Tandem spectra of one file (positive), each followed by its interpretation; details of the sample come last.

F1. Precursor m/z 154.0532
mz 45.0581 abund 116; mz 53.9992 abund 70; mz 58.0647 abund 999 = C3H8N+ (loss of CH4O3S); mz 59.0687 abund 70; mz 60.0807 abund 229 = C3H10N+ (loss of CH2O3S); mz 72.0800 abund 176 = C4H10N+ (loss of H2O3S); mz 79.0442 abund 87; mz 107.0495 abund 133; mz 108.0493 abund 166; mz 136.0382 abund 99; mz 136.0860 abund 97; mz 152.0721 abund 104; mz 152.1086 abund 75; mz 154.0541 abund 772 = C4H12NO3S+ precursor
Which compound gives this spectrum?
Likely formula C4H11NO3S ([M+H]+, ion C4H12NO3S+). Retention 0.8 min.

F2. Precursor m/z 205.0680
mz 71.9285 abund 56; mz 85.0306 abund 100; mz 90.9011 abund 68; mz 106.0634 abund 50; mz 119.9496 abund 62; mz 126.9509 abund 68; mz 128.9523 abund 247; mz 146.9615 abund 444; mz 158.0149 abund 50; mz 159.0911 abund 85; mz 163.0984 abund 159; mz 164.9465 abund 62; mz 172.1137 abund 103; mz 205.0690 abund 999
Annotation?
Ion formula probably C6H14NaO6+. This scan alone may not settle the call. Retention 0.9 min.

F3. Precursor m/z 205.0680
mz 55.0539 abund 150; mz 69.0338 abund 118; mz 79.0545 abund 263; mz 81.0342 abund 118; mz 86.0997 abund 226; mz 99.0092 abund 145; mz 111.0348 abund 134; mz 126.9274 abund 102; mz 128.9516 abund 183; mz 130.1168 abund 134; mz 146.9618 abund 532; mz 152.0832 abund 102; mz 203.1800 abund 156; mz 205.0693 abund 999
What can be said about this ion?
Ion formula probably C6H14NaO6+. This scan alone may not settle the call. Retention 0.9 min.

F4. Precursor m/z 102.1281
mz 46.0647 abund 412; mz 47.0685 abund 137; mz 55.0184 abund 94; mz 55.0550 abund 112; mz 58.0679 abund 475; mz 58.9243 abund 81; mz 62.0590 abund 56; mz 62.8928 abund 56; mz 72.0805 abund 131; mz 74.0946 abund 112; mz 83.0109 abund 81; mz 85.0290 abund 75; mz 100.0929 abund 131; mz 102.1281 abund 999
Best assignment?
Ion formula C6H16N+; adduct and structure open. This scan alone may not settle the call. Retention 0.9 min.

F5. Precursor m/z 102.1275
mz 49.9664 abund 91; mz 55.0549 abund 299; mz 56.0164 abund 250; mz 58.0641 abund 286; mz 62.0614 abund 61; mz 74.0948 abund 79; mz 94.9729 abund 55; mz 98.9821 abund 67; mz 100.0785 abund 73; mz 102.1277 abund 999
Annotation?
Ion formula C6H16N+; adduct and structure open. Retention 0.9 min.

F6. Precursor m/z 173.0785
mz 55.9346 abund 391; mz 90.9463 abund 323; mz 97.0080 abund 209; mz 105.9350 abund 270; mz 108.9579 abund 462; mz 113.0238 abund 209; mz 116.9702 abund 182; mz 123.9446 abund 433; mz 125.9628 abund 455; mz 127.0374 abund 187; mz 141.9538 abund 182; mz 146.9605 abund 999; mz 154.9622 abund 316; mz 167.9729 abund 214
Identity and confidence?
Ion formula probably C6H14NaO4+. This ion alone may not settle the call. Much of the strong signal is not assigned to this ion. Retention 1.0 min.

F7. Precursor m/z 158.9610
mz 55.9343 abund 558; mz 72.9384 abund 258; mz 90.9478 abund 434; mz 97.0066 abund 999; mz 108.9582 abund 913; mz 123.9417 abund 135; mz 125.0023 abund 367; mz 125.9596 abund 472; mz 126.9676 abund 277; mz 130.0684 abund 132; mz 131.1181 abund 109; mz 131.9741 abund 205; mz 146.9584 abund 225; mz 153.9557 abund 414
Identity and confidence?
Likely inorganic or metal-containing ion. Retention 1.0 min.

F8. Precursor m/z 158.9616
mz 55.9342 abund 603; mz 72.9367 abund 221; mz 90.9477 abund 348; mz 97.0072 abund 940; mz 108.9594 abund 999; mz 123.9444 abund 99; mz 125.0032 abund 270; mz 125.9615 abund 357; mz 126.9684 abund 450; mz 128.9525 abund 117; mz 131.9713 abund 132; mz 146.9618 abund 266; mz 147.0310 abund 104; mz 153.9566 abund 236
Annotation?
Likely inorganic or metal-containing ion. Retention 1.0 min.

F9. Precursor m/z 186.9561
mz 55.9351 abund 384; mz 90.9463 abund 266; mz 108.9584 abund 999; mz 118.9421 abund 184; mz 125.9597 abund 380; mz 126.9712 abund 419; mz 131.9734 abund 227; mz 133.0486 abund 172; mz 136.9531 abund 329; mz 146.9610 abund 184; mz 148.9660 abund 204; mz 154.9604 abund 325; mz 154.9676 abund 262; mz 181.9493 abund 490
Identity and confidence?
Likely inorganic or metal-containing ion. Retention 1.1 min.

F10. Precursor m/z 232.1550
mz 55.9353 abund 41; mz 60.0792 abund 35; mz 72.9837 abund 29; mz 85.0283 abund 999 = C4H5O2+ (loss of C7H17NO2); mz 86.0323 abund 59; mz 105.0682 abund 36; mz 132.9794 abund 38; mz 146.9594 abund 48; mz 150.9648 abund 43; mz 173.0809 abund 193 = C8H13O4+ (loss of C3H9N); mz 174.0841 abund 47; mz 176.0693 abund 30; mz 204.9446 abund 33; mz 232.1532 abund 216 = C11H22NO4+ precursor
What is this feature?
Ion formula C11H22NO4+; adduct and structure open. Class: Fatty Acyls. This scan alone may not settle the call. Retention 1.1 min.

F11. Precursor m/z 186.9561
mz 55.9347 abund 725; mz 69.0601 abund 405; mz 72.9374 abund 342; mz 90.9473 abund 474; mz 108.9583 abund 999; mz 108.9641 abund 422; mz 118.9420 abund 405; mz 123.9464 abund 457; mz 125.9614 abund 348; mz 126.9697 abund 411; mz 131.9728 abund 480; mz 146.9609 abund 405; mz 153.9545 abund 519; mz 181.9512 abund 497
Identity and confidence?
Likely inorganic or metal-containing ion. Retention 1.1 min.

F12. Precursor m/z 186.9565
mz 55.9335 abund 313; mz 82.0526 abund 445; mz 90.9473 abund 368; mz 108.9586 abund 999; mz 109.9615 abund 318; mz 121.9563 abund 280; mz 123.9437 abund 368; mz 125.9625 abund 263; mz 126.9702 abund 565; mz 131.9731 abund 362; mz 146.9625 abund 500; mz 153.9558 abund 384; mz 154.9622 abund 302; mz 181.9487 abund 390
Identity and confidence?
Likely inorganic or metal-containing ion. Retention 1.1 min.

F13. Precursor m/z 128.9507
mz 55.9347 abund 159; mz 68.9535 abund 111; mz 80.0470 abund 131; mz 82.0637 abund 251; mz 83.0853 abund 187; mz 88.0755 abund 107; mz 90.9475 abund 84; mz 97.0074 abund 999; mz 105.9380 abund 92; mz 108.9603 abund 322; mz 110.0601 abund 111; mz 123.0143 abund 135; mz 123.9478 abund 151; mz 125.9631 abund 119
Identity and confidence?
Ion formula probably C2H3Cl2O2+. This scan alone may not settle the call. Much of the strong signal is not assigned to this ion. Retention 1.1 min.

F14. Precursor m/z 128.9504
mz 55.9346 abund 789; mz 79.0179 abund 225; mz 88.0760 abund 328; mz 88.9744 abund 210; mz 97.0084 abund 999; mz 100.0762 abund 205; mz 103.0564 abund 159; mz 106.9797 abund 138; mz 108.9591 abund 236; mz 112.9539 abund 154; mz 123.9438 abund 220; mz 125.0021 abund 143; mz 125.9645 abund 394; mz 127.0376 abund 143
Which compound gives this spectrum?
Formula: undetermined. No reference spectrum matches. Retention 1.1 min.

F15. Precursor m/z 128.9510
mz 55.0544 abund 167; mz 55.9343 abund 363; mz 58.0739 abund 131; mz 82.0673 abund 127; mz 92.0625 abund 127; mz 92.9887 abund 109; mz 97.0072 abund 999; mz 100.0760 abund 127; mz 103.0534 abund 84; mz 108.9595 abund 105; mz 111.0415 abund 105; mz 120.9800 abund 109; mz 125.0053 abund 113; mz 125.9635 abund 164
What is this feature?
Ion formula probably C2H3Cl2O2+. This scan alone may not settle the call. Much of the strong signal is not assigned to this ion. Retention 1.2 min.

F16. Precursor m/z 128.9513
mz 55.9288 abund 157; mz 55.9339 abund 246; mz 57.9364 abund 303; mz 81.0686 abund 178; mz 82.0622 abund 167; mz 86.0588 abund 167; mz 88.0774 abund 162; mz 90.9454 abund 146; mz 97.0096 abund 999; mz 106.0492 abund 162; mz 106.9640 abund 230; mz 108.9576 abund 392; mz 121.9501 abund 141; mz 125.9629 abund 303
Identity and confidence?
Formula: undetermined. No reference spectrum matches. Retention 1.2 min.

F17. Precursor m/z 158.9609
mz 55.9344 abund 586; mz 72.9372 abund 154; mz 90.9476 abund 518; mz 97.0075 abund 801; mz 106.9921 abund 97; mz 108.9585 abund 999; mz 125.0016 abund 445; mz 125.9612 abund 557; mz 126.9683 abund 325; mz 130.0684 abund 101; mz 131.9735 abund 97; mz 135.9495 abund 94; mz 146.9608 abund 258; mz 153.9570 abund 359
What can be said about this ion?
Likely inorganic or metal-containing ion. Retention 1.2 min.

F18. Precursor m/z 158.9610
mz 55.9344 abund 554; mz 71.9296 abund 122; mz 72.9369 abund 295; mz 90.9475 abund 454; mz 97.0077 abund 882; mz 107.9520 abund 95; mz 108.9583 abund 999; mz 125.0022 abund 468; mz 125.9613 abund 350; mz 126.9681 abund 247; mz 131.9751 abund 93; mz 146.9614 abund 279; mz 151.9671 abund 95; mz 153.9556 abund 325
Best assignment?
Likely inorganic or metal-containing ion. Retention 1.2 min.

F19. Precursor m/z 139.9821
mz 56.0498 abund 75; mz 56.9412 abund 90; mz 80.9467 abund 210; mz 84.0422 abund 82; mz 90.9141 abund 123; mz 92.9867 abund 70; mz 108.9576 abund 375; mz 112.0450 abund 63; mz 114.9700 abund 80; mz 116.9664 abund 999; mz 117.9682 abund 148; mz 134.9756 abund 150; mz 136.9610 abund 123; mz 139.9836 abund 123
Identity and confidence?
Likely inorganic or metal-containing ion. Retention 1.2 min.

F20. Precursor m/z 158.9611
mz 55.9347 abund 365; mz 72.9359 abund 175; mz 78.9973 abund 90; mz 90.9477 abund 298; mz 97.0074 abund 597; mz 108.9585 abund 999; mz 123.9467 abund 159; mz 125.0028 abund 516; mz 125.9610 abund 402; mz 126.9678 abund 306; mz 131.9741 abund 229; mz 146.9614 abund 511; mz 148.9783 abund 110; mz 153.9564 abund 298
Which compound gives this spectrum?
Likely inorganic or metal-containing ion. Retention 1.2 min.

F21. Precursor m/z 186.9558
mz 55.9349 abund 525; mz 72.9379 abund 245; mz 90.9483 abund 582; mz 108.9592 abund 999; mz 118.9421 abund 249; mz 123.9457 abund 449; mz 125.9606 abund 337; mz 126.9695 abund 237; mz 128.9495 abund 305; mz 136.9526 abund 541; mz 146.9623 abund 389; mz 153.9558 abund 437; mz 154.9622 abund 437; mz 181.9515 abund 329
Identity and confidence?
Likely inorganic or metal-containing ion. Retention 1.3 min.

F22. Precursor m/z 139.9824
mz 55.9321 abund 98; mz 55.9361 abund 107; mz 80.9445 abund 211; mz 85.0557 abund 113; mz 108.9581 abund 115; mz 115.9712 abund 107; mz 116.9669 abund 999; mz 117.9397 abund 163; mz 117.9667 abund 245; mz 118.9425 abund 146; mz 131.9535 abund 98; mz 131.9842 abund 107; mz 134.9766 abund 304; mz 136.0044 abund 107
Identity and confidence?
Likely inorganic or metal-containing ion. Retention 1.3 min.

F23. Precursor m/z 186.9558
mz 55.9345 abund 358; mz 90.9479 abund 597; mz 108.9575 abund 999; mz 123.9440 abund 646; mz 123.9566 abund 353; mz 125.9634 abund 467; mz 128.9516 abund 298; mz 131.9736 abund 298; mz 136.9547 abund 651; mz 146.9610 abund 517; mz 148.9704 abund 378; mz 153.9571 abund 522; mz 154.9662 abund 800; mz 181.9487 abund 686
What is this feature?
Likely inorganic or metal-containing ion. Retention 1.3 min.

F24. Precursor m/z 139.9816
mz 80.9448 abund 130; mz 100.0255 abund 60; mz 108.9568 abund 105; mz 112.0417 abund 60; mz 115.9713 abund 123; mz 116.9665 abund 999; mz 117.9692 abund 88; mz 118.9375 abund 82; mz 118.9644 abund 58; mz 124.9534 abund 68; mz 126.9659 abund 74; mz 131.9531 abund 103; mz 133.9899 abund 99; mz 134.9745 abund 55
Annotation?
Likely inorganic or metal-containing ion. Retention 1.3 min.

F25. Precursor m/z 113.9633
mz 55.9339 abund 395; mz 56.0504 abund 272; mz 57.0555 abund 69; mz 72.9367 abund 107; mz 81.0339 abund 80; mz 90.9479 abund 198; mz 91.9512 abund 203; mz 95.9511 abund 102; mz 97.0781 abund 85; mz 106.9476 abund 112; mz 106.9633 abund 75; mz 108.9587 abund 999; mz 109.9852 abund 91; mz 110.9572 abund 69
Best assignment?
Likely inorganic or metal-containing ion. Retention 1.3 min.

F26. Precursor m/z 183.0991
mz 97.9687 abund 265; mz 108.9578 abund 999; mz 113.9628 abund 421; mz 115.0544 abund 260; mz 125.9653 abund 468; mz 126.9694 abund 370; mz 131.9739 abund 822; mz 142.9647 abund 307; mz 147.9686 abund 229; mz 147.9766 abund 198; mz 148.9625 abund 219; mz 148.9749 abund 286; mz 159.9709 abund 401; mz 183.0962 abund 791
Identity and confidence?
Formula: undetermined. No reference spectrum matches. Retention 1.3 min.

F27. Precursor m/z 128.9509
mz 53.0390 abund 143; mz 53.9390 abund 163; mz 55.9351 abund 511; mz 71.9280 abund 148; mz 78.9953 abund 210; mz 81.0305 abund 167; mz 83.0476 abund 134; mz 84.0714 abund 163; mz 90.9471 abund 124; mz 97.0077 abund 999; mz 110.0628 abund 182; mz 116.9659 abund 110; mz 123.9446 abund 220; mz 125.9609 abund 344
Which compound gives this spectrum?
Ion formula probably C2H3Cl2O2+. This scan alone may not settle the call. Much of the strong signal is not assigned to this ion. Retention 1.3 min.

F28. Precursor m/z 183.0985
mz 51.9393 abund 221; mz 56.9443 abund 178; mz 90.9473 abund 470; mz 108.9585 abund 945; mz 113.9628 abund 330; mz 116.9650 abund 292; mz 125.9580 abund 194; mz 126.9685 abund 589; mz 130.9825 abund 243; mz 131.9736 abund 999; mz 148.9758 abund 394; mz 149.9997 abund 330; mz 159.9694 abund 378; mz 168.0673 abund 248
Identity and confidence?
Ion formula probably C6H11N6O+. This spectrum alone may not be enough to confirm it. Much of the strong signal is not assigned to this ion. Retention 1.4 min.

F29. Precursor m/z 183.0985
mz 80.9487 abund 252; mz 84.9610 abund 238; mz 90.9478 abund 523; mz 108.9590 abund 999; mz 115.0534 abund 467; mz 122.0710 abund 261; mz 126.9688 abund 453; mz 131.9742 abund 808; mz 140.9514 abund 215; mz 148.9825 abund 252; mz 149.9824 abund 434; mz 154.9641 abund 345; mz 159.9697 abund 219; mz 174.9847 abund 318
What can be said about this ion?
Low-mass fragments fit 122.0710 C6H8N3+. Formula: undetermined. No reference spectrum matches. Retention 1.4 min.

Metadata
Source: Dictyotales
Instrument: UHPLC-ESI-MS qTof
Study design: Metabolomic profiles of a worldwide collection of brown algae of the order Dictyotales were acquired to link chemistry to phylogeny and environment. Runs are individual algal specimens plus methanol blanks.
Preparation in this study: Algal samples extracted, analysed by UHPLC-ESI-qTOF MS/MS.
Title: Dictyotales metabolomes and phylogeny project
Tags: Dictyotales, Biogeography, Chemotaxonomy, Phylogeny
